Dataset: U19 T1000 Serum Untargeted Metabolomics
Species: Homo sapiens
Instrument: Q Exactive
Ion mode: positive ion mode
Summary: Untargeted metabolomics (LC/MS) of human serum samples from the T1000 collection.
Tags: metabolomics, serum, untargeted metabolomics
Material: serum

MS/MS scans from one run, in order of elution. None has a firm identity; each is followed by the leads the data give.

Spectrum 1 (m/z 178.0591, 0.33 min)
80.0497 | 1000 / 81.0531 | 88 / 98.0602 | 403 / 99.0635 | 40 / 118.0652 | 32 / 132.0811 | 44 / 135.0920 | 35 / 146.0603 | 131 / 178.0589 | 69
Tentatively histidine, NC(Cc1c[nH]cn1)C(=O)O (C6H9N3O2, [M+Na]+). A better scan would help confirm this. (p = 0.61).
Ranked candidates for C6H9N3O2 [M+Na]+: 0.61 histidine, NC(Cc1c[nH]cn1)C(=O)O | 0.04 NC(Cc1cn2n1C2)C(=O)O | 0.35 other
Peak formulas, by exact mass: 178.0589: C6H9N3NaO2+ precursor | 98.0602: C5H8NO+ (CHN2NaO lost) | 80.0497: C5H6N+ (CH3N2NaO2 lost)

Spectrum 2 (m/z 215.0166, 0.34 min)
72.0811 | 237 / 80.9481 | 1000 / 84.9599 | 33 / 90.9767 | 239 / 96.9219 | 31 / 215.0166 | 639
Reads as inorganic or metal-containing ion. (p = 0.80)

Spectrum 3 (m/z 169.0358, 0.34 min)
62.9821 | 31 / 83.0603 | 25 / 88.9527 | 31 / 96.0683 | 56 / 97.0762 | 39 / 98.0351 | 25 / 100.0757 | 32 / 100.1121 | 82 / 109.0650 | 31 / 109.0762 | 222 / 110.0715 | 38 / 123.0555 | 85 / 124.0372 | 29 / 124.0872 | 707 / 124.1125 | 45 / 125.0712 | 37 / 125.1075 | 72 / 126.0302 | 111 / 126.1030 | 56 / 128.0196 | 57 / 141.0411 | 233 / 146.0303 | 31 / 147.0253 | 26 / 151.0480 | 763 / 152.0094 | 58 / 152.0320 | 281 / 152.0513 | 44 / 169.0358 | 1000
Ion formula C5H5N4O3+; adduct and structure open. Much of the strong signal is not assigned to this ion.

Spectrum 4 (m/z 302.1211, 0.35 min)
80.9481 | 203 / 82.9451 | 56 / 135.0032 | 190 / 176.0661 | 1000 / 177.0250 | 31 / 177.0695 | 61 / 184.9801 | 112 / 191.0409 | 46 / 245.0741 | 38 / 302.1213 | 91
Tentative composition C11H21NNaO7+.

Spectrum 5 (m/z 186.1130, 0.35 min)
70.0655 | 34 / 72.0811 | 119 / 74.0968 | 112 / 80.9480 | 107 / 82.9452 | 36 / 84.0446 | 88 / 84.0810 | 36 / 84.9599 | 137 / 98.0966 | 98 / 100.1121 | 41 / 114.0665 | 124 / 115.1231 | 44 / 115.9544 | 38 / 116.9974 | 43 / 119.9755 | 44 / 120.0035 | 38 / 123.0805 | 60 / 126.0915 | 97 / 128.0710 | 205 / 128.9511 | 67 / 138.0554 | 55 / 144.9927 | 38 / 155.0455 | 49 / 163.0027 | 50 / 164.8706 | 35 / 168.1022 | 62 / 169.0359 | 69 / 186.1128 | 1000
Likely formula C9H15NO3 ([M+H]+, ion C9H16NO3+). (p = 0.83).
Peak formulas, by exact mass: 186.1128: C9H16NO3+ precursor | 168.1022: C9H14NO2+ (H2O lost) | 138.0554: C7H8NO2+ (C2H8O lost) | 128.0710: C6H10NO2+ (C3H6O lost) | 126.0915: C7H12NO+ (C2H4O2 lost) | 123.0805: C8H11O+ (CH5NO2 lost) | 100.1121: C6H14N+ (C3H2O3 lost) | 98.0966: C6H12N+ (C3H4O3 lost) | 84.0810: C5H10N+ | 84.0446: C4H6NO+ | 74.0968: C4H12N+ | 72.0811: C4H10N+ | 70.0655: C4H8N+

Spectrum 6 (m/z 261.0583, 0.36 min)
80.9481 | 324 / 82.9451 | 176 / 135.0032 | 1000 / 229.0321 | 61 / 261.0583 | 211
Tentative composition C8H14NaO8+. Much of the strong signal is not assigned to this ion.

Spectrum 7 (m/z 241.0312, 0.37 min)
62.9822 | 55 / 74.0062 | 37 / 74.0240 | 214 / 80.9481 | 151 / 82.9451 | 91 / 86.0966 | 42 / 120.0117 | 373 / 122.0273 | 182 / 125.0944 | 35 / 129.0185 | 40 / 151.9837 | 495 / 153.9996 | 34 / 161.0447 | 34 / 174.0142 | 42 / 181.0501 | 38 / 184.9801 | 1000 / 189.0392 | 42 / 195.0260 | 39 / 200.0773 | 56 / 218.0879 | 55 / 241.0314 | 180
Best structure, with high confidence: Cystine, NC(CSSCC(N)C(=O)O)C(=O)O (C6H12N2O4S2, [M+H]+). Likely class: Carboxylic acids and derivatives. (p = 0.93).
Ranked candidates for C6H12N2O4S2 [M+H]+: 0.93 Cystine, NC(CSSCC(N)C(=O)O)C(=O)O | 0.07 other
Peak formulas, by exact mass: 241.0314: C6H13N2O4S2+ precursor | 151.9837: C3H6NO2S2+ (C3H7NO2 lost) | 122.0273: C3H8NO2S+ | 120.0117: C3H6NO2S+ | 86.0966: C5H12N+ | 74.0240: C2H4NO2+

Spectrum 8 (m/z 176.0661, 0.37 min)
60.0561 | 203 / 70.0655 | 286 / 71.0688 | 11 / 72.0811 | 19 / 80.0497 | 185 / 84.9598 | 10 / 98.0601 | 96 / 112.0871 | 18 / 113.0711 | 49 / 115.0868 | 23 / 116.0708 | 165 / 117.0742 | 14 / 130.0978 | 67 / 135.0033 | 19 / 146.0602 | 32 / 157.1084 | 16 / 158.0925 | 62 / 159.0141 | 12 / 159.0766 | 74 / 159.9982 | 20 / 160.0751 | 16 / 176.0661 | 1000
By mass alone: 113.0711 C5H9N2O+, 98.0601 C5H8NO+. Formula candidates: C5H10N3O4+ 0.11. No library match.
